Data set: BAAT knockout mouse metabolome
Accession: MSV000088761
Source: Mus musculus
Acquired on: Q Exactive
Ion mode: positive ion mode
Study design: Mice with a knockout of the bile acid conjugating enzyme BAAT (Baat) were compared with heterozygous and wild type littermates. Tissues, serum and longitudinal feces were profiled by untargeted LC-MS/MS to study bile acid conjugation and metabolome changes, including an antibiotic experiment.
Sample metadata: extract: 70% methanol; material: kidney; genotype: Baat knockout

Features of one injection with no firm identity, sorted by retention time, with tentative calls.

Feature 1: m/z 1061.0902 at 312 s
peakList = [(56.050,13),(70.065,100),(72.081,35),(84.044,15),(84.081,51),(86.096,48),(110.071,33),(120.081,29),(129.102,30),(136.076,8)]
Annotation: Fragments with one fitting formula: 136.076 C8H10NO+, 129.102 C6H13N2O+, 120.081 C8H10N+, 110.071 C5H8N3+, 86.096 C5H12N+, 84.081 C5H10N+, 84.044 C4H6NO+, 72.081 C4H10N+, 70.065 C4H8N+, 56.050 C3H6N+. Commonly read as 120.081 (phenylalanine immonium), 110.071 (histidine immonium), 86.096 (leucine or isoleucine immonium), though other structures fit. Formula: undetermined. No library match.

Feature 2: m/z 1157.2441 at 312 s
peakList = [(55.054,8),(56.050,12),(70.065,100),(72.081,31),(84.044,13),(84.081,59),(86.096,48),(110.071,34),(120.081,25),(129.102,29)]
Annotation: Fragments with one fitting formula: 129.102 C6H13N2O+, 120.081 C8H10N+, 110.071 C5H8N3+, 86.096 C5H12N+, 84.081 C5H10N+, 84.044 C4H6NO+, 72.081 C4H10N+, 70.065 C4H8N+, 56.050 C3H6N+, 55.054 C4H7+. Commonly read as 120.081 (phenylalanine immonium), 110.071 (histidine immonium), 86.096 (leucine or isoleucine immonium), though other structures fit. Formula: undetermined. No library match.

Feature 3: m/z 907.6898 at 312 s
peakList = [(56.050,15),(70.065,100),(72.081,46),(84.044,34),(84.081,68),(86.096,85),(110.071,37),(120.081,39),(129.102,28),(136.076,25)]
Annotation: Fragments with one fitting formula: 136.076 C8H10NO+, 129.102 C6H13N2O+, 120.081 C8H10N+, 110.071 C5H8N3+, 86.096 C5H12N+, 84.081 C5H10N+, 84.044 C4H6NO+, 72.081 C4H10N+, 70.065 C4H8N+, 56.050 C3H6N+. Commonly read as 136.076 (tyrosine immonium), 120.081 (phenylalanine immonium), 110.071 (histidine immonium), though other structures fit. Formula: undetermined. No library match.

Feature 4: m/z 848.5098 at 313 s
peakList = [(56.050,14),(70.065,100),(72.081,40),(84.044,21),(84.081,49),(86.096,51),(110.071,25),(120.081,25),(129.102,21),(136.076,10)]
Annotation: Fragments with one fitting formula: 136.076 C8H10NO+, 129.102 C6H13N2O+, 120.081 C8H10N+, 110.071 C5H8N3+, 86.096 C5H12N+, 84.081 C5H10N+, 84.044 C4H6NO+, 72.081 C4H10N+, 70.065 C4H8N+, 56.050 C3H6N+. Commonly read as 120.081 (phenylalanine immonium), 110.071 (histidine immonium), 86.096 (leucine or isoleucine immonium), though other structures fit. Formula: undetermined. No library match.

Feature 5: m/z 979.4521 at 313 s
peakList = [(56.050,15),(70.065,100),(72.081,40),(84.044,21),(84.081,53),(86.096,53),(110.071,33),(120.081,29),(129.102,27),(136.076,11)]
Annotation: Fragments with one fitting formula: 136.076 C8H10NO+, 129.102 C6H13N2O+, 120.081 C8H10N+, 110.071 C5H8N3+, 86.096 C5H12N+, 84.081 C5H10N+, 84.044 C4H6NO+, 72.081 C4H10N+, 70.065 C4H8N+, 56.050 C3H6N+. Commonly read as 120.081 (phenylalanine immonium), 110.071 (histidine immonium), 86.096 (leucine or isoleucine immonium), though other structures fit. Formula: undetermined. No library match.

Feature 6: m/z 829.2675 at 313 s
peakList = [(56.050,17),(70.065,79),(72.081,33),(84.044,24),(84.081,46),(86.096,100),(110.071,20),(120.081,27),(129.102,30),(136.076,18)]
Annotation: Fragments with one fitting formula: 136.076 C8H10NO+, 129.102 C6H13N2O+, 120.081 C8H10N+, 110.071 C5H8N3+, 86.096 C5H12N+, 84.081 C5H10N+, 84.044 C4H6NO+, 72.081 C4H10N+, 70.065 C4H8N+, 56.050 C3H6N+. Commonly read as 136.076 (tyrosine immonium), 120.081 (phenylalanine immonium), 110.071 (histidine immonium), though other structures fit. Formula: undetermined. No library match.

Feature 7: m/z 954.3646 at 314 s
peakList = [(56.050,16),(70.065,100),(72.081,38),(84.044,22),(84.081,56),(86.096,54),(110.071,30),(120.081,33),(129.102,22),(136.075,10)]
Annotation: Fragments with one fitting formula: 136.075 C8H10NO+, 129.102 C6H13N2O+, 120.081 C8H10N+, 110.071 C5H8N3+, 86.096 C5H12N+, 84.081 C5H10N+, 84.044 C4H6NO+, 72.081 C4H10N+, 70.065 C4H8N+, 56.050 C3H6N+. Commonly read as 120.081 (phenylalanine immonium), 110.071 (histidine immonium), 86.096 (leucine or isoleucine immonium), though other structures fit. Formula: undetermined. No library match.

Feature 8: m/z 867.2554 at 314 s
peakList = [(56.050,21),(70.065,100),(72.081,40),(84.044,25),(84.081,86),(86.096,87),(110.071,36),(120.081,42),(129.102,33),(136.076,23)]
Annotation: Fragments with one fitting formula: 136.076 C8H10NO+, 129.102 C6H13N2O+, 120.081 C8H10N+, 110.071 C5H8N3+, 86.096 C5H12N+, 84.081 C5H10N+, 84.044 C4H6NO+, 72.081 C4H10N+, 70.065 C4H8N+, 56.050 C3H6N+. Commonly read as 136.076 (tyrosine immonium), 120.081 (phenylalanine immonium), 110.071 (histidine immonium), though other structures fit. Formula: undetermined. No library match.

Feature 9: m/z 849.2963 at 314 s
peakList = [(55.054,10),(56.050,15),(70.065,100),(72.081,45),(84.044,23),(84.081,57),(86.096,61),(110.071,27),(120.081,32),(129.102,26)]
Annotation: Fragments with one fitting formula: 129.102 C6H13N2O+, 120.081 C8H10N+, 110.071 C5H8N3+, 86.096 C5H12N+, 84.081 C5H10N+, 84.044 C4H6NO+, 72.081 C4H10N+, 70.065 C4H8N+, 56.050 C3H6N+, 55.054 C4H7+. Commonly read as 120.081 (phenylalanine immonium), 110.071 (histidine immonium), 86.096 (leucine or isoleucine immonium), though other structures fit. Formula: undetermined. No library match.

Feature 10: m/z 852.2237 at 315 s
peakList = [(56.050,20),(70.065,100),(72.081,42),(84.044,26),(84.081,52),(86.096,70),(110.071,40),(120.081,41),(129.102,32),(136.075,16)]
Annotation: Fragments with one fitting formula: 129.102 C6H13N2O+, 120.081 C8H10N+, 110.071 C5H8N3+, 86.096 C5H12N+, 84.081 C5H10N+, 84.044 C4H6NO+, 72.081 C4H10N+, 70.065 C4H8N+, 56.050 C3H6N+. Commonly read as 120.081 (phenylalanine immonium), 110.071 (histidine immonium), 86.096 (leucine or isoleucine immonium), though other structures fit. Formula: undetermined. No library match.

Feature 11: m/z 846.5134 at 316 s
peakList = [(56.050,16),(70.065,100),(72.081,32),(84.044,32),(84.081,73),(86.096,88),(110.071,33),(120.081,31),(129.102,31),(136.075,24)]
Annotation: Fragments with one fitting formula: 136.075 C8H10NO+, 129.102 C6H13N2O+, 120.081 C8H10N+, 110.071 C5H8N3+, 86.096 C5H12N+, 84.081 C5H10N+, 84.044 C4H6NO+, 72.081 C4H10N+, 70.065 C4H8N+, 56.050 C3H6N+. Commonly read as 136.075 (tyrosine immonium), 120.081 (phenylalanine immonium), 110.071 (histidine immonium), though other structures fit. Formula: undetermined. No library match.

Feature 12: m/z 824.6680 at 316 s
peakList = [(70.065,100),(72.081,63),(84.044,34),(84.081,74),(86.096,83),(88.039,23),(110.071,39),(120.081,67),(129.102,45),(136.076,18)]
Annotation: Fragments with one fitting formula: 136.076 C8H10NO+, 129.102 C6H13N2O+, 120.081 C8H10N+, 110.071 C5H8N3+, 88.039 C3H6NO2+, 86.096 C5H12N+, 84.081 C5H10N+, 84.044 C4H6NO+, 72.081 C4H10N+, 70.065 C4H8N+. Commonly read as 136.076 (tyrosine immonium), 120.081 (phenylalanine immonium), 110.071 (histidine immonium), though other structures fit. Formula: undetermined. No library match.

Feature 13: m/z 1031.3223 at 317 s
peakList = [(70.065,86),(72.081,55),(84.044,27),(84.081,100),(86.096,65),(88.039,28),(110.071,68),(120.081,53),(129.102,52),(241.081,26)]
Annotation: Fragments with one fitting formula: 129.102 C6H13N2O+, 120.081 C8H10N+, 110.071 C5H8N3+, 88.039 C3H6NO2+, 86.096 C5H12N+, 84.081 C5H10N+, 84.044 C4H6NO+, 72.081 C4H10N+, 70.065 C4H8N+. Commonly read as 120.081 (phenylalanine immonium), 110.071 (histidine immonium), 86.096 (leucine or isoleucine immonium), though other structures fit. Formula: undetermined. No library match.

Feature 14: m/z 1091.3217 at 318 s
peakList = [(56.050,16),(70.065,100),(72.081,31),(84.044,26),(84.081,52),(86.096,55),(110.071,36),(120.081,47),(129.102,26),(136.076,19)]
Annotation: Fragments with one fitting formula: 136.076 C8H10NO+, 129.102 C6H13N2O+, 120.081 C8H10N+, 110.071 C5H8N3+, 86.096 C5H12N+, 84.081 C5H10N+, 84.044 C4H6NO+, 72.081 C4H10N+, 70.065 C4H8N+, 56.050 C3H6N+. Commonly read as 136.076 (tyrosine immonium), 120.081 (phenylalanine immonium), 110.071 (histidine immonium), though other structures fit. Formula: undetermined. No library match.

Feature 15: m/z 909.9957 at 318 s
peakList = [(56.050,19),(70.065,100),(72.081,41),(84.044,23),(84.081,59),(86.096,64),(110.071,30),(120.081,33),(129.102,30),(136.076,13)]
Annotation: Fragments with one fitting formula: 136.076 C8H10NO+, 129.102 C6H13N2O+, 120.081 C8H10N+, 110.071 C5H8N3+, 86.096 C5H12N+, 84.081 C5H10N+, 84.044 C4H6NO+, 72.081 C4H10N+, 70.065 C4H8N+, 56.050 C3H6N+. Commonly read as 120.081 (phenylalanine immonium), 110.071 (histidine immonium), 86.096 (leucine or isoleucine immonium), though other structures fit. Formula: undetermined. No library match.
